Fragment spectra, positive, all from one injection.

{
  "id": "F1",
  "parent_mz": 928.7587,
  "ms2": [[95.0851, 113, "C7H11+"], [121.1008, 85, "C9H13+"], [131.0851, 67, "C10H11+"], [135.1164, 66, "C10H15+"], [283.2050, 66, "C20H27O+"], [285.2206, 115, "C20H29O+"], [339.2893, 100, "C21H39O3+"], [549.4868, 73, "C35H65O4+"], [575.5023, 1000, "C37H67O4+"], [877.7250, 117]]
}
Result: Best ion formula, uncertain: C55H103NNaO8+. This ion alone may not settle the call. (p = 0.52). RT = 606 s Energy setting: 35.

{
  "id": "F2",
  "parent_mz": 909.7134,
  "ms2": [[578.5222, 71], [618.5150, 66], [653.4741, 47, "C39H66NaO6+"], [656.4987, 131], [739.5853, 121], [740.5923, 136], [769.5950, 158], [821.6265, 268, "C50H86NaO7+ (C5H12O lost)"], [891.7047, 427, "C55H96NaO7+ (H2O lost)"], [909.7109, 1000, "C55H98NaO8+ precursor"]]
}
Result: Best ion formula, uncertain: C55H98NaO8+. RT = 606 s Energy setting: 35.

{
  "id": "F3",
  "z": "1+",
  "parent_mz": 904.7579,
  "ms2": [[95.0851, 243, "C7H11+"], [277.2155, 254, "C18H29O2+"], [293.2103, 295, "C18H29O3+"], [575.5023, 1000, "C37H67O4+"], [577.5179, 237, "C37H69O4+"], [589.4816, 202, "C37H65O5+"], [597.4865, 201], [613.4814, 370], [631.4926, 220, "C39H67O6+"], [853.7250, 279]]
}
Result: Best ion formula, uncertain: C55H102NO8+. RT = 607 s Energy setting: 35.

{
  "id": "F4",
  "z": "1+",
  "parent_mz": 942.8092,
  "ms2": [[121.1006, 101, "C9H13+"], [135.1161, 84, "C10H15+"], [243.2101, 182, "C18H27+"], [261.2205, 461, "C18H29O+"], [317.2471, 129, "C21H33O2+"], [597.4868, 965, "C39H65O4+"], [599.5024, 765, "C39H67O4+"], [601.5181, 703, "C39H69O4+"], [861.7315, 169, "C57H97O5+ (C2H11NO2 lost)"], [879.7414, 1000, "C57H99O6+ (C2H9NO lost)"]]
}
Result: C59H108NO7+; most likely C59H104O7 as [M+NH4]+. No structure assigned. (p = 0.82). RT = 607 s Energy setting: 35.

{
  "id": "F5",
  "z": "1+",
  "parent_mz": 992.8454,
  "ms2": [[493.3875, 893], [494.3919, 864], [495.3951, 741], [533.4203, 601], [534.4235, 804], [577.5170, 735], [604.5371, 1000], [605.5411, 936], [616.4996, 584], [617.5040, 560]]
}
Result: No formula scored well. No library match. RT = 607 s Energy setting: 35.

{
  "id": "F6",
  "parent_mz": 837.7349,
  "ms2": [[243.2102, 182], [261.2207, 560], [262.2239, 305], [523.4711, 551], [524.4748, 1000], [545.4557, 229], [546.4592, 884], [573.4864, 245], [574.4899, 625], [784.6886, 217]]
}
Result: No formula scored well. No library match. RT = 607 s Energy setting: 35.

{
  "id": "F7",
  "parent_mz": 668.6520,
  "ms2": [[87.0438, 91, "C4H7O2+"], [89.0594, 488], [133.0856, 295], [177.1118, 107], [264.2682, 188, "C18H34N+"], [282.2787, 228, "C18H36NO+"], [300.2895, 133, "C18H38NO2+"], [632.6352, 94], [650.6436, 1000, "C42H84NO3+ (H2O lost)"], [668.6536, 398, "C42H86NO4+ precursor"]]
}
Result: A weak lead: Cer 42:0;O3, C42H85NO4, [M+H]+. (p = 0.56) The spectrum may be mixed. RT = 607 s Energy setting: 35.

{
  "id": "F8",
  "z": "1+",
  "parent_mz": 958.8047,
  "ms2": [[109.1007, 131, "C8H13+"], [121.1007, 131, "C9H13+"], [277.2155, 316, "C18H29O2+"], [339.2892, 134, "C21H39O3+"], [597.4863, 141, "C39H65O4+"], [601.5181, 1000, "C39H69O4+"], [603.5339, 146, "C39H71O4+"], [613.4816, 676, "C39H65O5+"], [615.4977, 545, "C39H67O5+"], [631.4924, 194, "C39H67O6+"]]
}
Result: C59H108NO8+; most likely C59H104O8 as [M+NH4]+. No structure assigned. (p = 0.86). RT = 608 s Energy setting: 35.

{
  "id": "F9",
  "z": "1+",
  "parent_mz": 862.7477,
  "ms2": [[95.0852, 173, "C7H11+"], [243.2103, 261, "C18H27+"], [261.2208, 714, "C18H29O+"], [545.4561, 348, "C35H61O4+"], [549.4872, 1000, "C35H65O4+"], [571.4714, 518], [573.4867, 407, "C37H65O4+"], [599.5029, 350], [809.7006, 241, "C53H93O5+ (2 H2O + NH3 lost)"], [827.7109, 414, "C53H95O6+ (H2O + NH3 lost)"]]
}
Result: C53H100NO7+; most likely C53H96O7 as [M+NH4]+. No structure assigned. Likely class: Glycerolipids. (p = 0.97). RT = 608 s Energy setting: 35.

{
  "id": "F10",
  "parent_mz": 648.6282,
  "ms2": [[147.1166, 150, "C11H15+"], [262.2524, 1000, "C18H32N+"], [264.2681, 645, "C18H34N+"], [280.2630, 120, "C18H34NO+"], [282.2784, 166, "C18H36NO+"], [291.1144, 119], [347.1768, 125], [442.2948, 134], [612.6061, 187, "C42H78NO+ (2 H2O lost)"], [630.6169, 538, "C42H80NO2+ (H2O lost)"]]
}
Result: A weak lead: Cer 42:2;O2, C42H81NO3, [M+H]+. (p = 0.65) The spectrum may be mixed. RT = 608 s Energy setting: 35.

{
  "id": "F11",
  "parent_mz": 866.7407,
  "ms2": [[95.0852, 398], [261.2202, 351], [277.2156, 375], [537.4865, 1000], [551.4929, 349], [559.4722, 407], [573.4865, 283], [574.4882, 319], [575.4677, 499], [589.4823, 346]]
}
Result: Best ion formula, uncertain: C52H100NO8+. A better scan would help confirm this. The spectrum may be mixed. RT = 608 s Energy setting: 35.

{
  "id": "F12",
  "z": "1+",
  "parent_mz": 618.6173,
  "ms2": [[89.0595, 144], [133.0858, 148], [254.2831, 74, "C17H36N+"], [266.2838, 1000, "C18H36N+"], [280.2995, 261, "C19H38N+"], [284.2944, 69, "C18H38NO+"], [340.3578, 94], [354.3734, 237], [602.6219, 520], [603.4104, 87]]
}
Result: Best ion formula, uncertain: C41H80NO2+. (p = 0.59). RT = 609 s Energy setting: 35.

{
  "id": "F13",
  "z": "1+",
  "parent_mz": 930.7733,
  "ms2": [[95.0851, 331, "C7H11+"], [277.2155, 259, "C18H29O2+"], [293.2105, 588, "C18H29O3+"], [597.4866, 462, "C39H65O4+"], [601.5179, 1000, "C39H69O4+"], [603.5335, 647, "C39H71O4+"], [613.4816, 703, "C39H65O5+"], [615.4973, 431, "C39H67O5+"], [631.4922, 994, "C39H67O6+"], [879.7414, 419]]
}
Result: Best ion formula, uncertain: C57H104NO8+. RT = 609 s Energy setting: 35.

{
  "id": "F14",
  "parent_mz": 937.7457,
  "ms2": [[95.0852, 18, "C7H11+"], [335.2188, 94, "C18H32NaO4+"], [575.5032, 41, "C37H67O4+"], [576.5063, 61], [603.5324, 14], [655.4897, 143], [767.6070, 12], [902.7323, 17], [919.7266, 21], [937.7438, 1000, "C57H102NaO8+ precursor"]]
}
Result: Best ion formula, uncertain: C57H102NaO8+. RT = 609 s Energy setting: 35.

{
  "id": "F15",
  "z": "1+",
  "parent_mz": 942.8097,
  "ms2": [[95.0851, 125, "C7H11+"], [243.2101, 131, "C18H27+"], [261.2207, 380, "C18H29O+"], [317.2470, 120, "C21H33O2+"], [339.2891, 100, "C21H39O3+"], [597.4871, 803, "C39H65O4+"], [599.5029, 650, "C39H67O4+"], [601.5184, 742, "C39H69O4+"], [861.7338, 172, "C57H97O5+ (C2H11NO2 lost)"], [879.7419, 1000, "C57H99O6+ (C2H9NO lost)"]]
}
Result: C59H108NO7+; most likely C59H104O7 as [M+NH4]+. No structure assigned. (p = 0.82). RT = 610 s Energy setting: 35.

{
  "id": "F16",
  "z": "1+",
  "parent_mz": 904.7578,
  "ms2": [[95.0852, 422, "C7H11+"], [275.2000, 363, "C18H27O2+"], [293.2105, 638, "C18H29O3+"], [575.5022, 1000, "C37H67O4+"], [577.5182, 998, "C37H69O4+"], [587.4660, 340, "C37H63O5+"], [597.4877, 367], [605.4768, 325, "C37H65O6+"], [613.4819, 553], [631.4921, 611, "C39H67O6+"]]
}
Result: Best ion formula, uncertain: C55H102NO8+. RT = 610 s Energy setting: 35.

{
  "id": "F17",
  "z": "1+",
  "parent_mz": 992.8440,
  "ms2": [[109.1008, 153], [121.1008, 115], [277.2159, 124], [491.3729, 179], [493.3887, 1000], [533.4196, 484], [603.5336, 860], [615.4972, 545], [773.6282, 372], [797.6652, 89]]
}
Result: Fragments with one fitting formula: 121.1008 C9H13+, 109.1008 C8H13+. No formula scored well. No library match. RT = 610 s Energy setting: 35.

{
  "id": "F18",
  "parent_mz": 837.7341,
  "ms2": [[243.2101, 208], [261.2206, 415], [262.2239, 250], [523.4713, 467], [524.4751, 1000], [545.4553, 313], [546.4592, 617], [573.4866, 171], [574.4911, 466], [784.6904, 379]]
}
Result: Ion formula C51H98NO7+; adduct and structure open. The selected precursor is its M+1 isotope peak. RT = 610 s Energy setting: 35.

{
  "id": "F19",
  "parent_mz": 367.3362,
  "ms2": [[95.0850, 369, "C7H11+"], [124.0231, 292], [131.0851, 415, "C10H11+"], [159.1168, 449, "C12H15+"], [184.1280, 316], [347.9004, 305], [367.3362, 1000, "C27H43+ precursor"]]
}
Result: Best ion formula, uncertain: C27H43+. A better scan would help confirm this. (p = 0.68) The spectrum may be mixed. RT = 610 s Energy setting: 35.
Possible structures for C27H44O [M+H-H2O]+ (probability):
- Previtamin D3, CC1=C(C=CC2=CCCC3(C)C2CCC3C(C)CCCC(C)C)CC(O)CC1: 20%
- not listed: 80%

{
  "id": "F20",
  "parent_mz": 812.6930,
  "ms2": [[184.0723, 207, "C9H12O4+•"], [227.1274, 573, "C12H19O4+"], [479.5123, 182], [511.3987, 1000, "C30H55O6+"], [521.4570, 205, "C33H61O4+"], [542.8966, 189], [577.5209, 207], [607.5651, 343, "C39H75O4+"], [681.1697, 229], [777.6539, 352]]
}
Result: Best ion formula, uncertain: C48H94NO8+. RT = 610 s Energy setting: 35.

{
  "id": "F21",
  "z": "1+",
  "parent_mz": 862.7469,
  "ms2": [[95.0853, 153, "C7H11+"], [243.2104, 212, "C18H27+"], [261.2209, 480, "C18H29O+"], [545.4558, 237, "C35H61O4+"], [549.4871, 1000, "C35H65O4+"], [571.4713, 494], [573.4869, 282, "C37H65O4+"], [599.5027, 235], [809.7001, 239, "C53H93O5+ (2 H2O + NH3 lost)"], [827.7104, 363, "C53H95O6+ (H2O + NH3 lost)"]]
}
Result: C53H100NO7+; most likely C53H96O7 as [M+NH4]+. No structure assigned. Likely class: Glycerolipids. (p = 0.97). RT = 611 s Energy setting: 35.

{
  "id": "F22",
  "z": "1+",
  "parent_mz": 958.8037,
  "ms2": [[121.1009, 235, "C9H13+"], [277.2155, 246, "C18H29O2+"], [339.2892, 257, "C21H39O3+"], [601.5176, 789, "C39H69O4+"], [603.5341, 667, "C39H71O4+"], [613.4816, 1000, "C39H65O5+"], [615.4982, 443, "C39H67O5+"], [631.4920, 288, "C39H67O6+"], [641.5131, 285, "C41H69O5+"], [958.8025, 317, "C59H108NO8+ precursor"]]
}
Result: C59H108NO8+; most likely C59H104O8 as [M+NH4]+. No structure assigned. Likely class: Glycerolipids. (p = 0.86). RT = 611 s Energy setting: 35.

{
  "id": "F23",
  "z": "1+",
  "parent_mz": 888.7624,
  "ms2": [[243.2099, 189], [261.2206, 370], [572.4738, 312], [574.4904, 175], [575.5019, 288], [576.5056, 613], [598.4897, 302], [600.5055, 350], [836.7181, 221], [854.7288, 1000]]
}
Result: Ion formula C55H102NO7+; adduct and structure open. RT = 611 s Energy setting: 35.

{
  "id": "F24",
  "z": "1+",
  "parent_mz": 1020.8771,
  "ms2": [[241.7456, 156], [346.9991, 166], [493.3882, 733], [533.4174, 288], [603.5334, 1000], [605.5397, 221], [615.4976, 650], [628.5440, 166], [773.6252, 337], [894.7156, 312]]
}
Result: No formula scored well. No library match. RT = 611 s Energy setting: 35.

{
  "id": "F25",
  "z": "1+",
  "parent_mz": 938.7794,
  "ms2": [[95.0852, 253, "C7H11+"], [131.0852, 161, "C10H11+"], [199.1479, 151, "C15H19+"], [311.2365, 346, "C22H31O+"], [575.5026, 627, "C37H67O4+"], [601.5184, 1000, "C39H69O4+"], [621.4867, 199], [623.5029, 322], [647.5019, 245], [903.7412, 809]]
}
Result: Best ion formula, uncertain: C57H105NNaO7+. This ion alone may not settle the call. (p = 0.80). RT = 612 s Energy setting: 35.

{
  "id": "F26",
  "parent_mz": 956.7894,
  "ms2": [[109.1008, 228, "C8H13+"], [121.1008, 259, "C9H13+"], [339.2890, 359, "C21H39O3+"], [575.5026, 503, "C37H67O4+"], [601.5173, 568, "C39H69O4+"], [603.5328, 1000, "C39H71O4+"], [623.5007, 230, "C41H67O4+"], [639.4969, 564, "C41H67O5+"], [641.5129, 221, "C41H69O5+"], [905.7563, 386]]
}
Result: C59H106NO8+; most likely C59H102O8 as [M+NH4]+. No structure assigned. (p = 0.72). RT = 612 s Energy setting: 35.

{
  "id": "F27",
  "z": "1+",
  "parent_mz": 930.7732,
  "ms2": [[95.0851, 322, "C7H11+"], [259.2049, 249, "C18H27O+"], [275.1998, 334, "C18H27O2+"], [293.2103, 338, "C18H29O3+"], [597.4865, 420, "C39H65O4+"], [601.5176, 454, "C39H69O4+"], [603.5335, 1000, "C39H71O4+"], [613.4814, 782, "C39H65O5+"], [631.4920, 551, "C39H67O6+"], [879.7407, 297]]
}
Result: Best ion formula, uncertain: C57H104NO8+. RT = 612 s Energy setting: 35.

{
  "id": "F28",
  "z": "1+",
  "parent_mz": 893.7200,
  "ms2": [[319.2238, 23, "C18H32NaO3+"], [563.5033, 16, "C36H67O4+"], [564.5062, 35], [575.5013, 17], [597.4844, 16], [611.4633, 27], [613.4786, 23], [637.4792, 32, "C39H66NaO5+"], [639.4954, 18], [893.7181, 1000, "C55H98NaO7+ precursor"]]
}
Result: Best ion formula, uncertain: C55H98NaO7+. RT = 613 s Energy setting: 35.

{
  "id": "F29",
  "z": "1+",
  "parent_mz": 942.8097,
  "ms2": [[95.0851, 106, "C7H11+"], [121.1007, 96, "C9H13+"], [243.2101, 149, "C18H27+"], [261.2207, 333, "C18H29O+"], [317.2474, 124, "C21H33O2+"], [597.4872, 845, "C39H65O4+"], [599.5027, 782, "C39H67O4+"], [601.5181, 782, "C39H69O4+"], [861.7319, 213, "C57H97O5+ (C2H11NO2 lost)"], [879.7417, 1000, "C57H99O6+ (C2H9NO lost)"]]
}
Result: C59H108NO7+; most likely C59H104O7 as [M+NH4]+. No structure assigned. (p = 0.82). RT = 613 s Energy setting: 35.

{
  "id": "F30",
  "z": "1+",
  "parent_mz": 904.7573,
  "ms2": [[95.0851, 233, "C7H11+"], [259.2048, 240, "C18H27O+"], [275.1998, 327, "C18H27O2+"], [571.4717, 170, "C37H63O4+"], [575.5021, 248, "C37H67O4+"], [577.5176, 1000, "C37H69O4+"], [587.4655, 286, "C37H63O5+"], [597.4861, 202], [613.4810, 346], [853.7244, 173]]
}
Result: Best ion formula, uncertain: C55H102NO8+. RT = 613 s Energy setting: 35.

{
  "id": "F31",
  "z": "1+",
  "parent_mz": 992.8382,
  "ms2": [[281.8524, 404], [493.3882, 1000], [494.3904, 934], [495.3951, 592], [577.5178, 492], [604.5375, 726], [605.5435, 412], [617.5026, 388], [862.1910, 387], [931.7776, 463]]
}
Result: No formula scored well. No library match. RT = 613 s Energy setting: 35.

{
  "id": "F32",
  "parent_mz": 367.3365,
  "ms2": [[69.0696, 369, "C5H9+"], [81.0697, 406, "C6H9+"], [95.0853, 408, "C7H11+"], [105.0695, 215, "C8H9+"], [109.1009, 269, "C8H13+"], [131.0852, 274, "C10H11+"], [145.1008, 433, "C11H13+"], [147.1167, 338, "C11H15+"], [159.1164, 256, "C12H15+"], [367.3362, 1000, "C27H43+ precursor"]]
}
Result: Best ion formula, uncertain: C27H43+. A better scan would help confirm this. (p = 0.70). RT = 613 s Energy setting: 35.
Possible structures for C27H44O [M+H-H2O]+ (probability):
- Previtamin D3, CC1=C(C=CC2=CCCC3(C)C2CCC3C(C)CCCC(C)C)CC(O)CC1: 20%
- not listed: 80%

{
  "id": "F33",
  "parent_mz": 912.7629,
  "ms2": [[95.0852, 128, "C7H11+"], [179.1426, 202, "C12H19O+"], [277.2157, 294, "C18H29O2+"], [285.2208, 234, "C20H29O+"], [575.5026, 1000, "C37H67O4+"], [601.5181, 299, "C39H69O4+"], [613.4820, 459, "C39H65O5+"], [615.4977, 490, "C39H67O5+"], [623.5020, 103, "C41H67O4+"], [877.7264, 269, "C57H97O6+ (H2O + NH3 lost)"]]
}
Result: Best ion formula, uncertain: C57H102NO7+. RT = 614 s Energy setting: 35.

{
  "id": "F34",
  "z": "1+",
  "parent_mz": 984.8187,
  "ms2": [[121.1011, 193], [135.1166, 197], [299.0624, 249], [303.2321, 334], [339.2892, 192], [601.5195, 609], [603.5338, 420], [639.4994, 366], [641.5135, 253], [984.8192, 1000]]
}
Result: Fragments with one fitting formula: 135.1166 C10H15+, 121.1011 C9H13+. No formula scored well. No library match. RT = 614 s Energy setting: 35.

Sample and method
Organism: Homo sapiens
Instrument: Obitrap ID-X Tribrid
Study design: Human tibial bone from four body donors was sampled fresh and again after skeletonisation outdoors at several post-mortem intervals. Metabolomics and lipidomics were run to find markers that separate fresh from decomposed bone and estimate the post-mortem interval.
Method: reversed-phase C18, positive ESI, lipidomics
Decomposition stage: Fresh
Clinical group: deceased body donor
Time: 2-10 days (fresh, pre-placement)
Material: tibial bone
Project: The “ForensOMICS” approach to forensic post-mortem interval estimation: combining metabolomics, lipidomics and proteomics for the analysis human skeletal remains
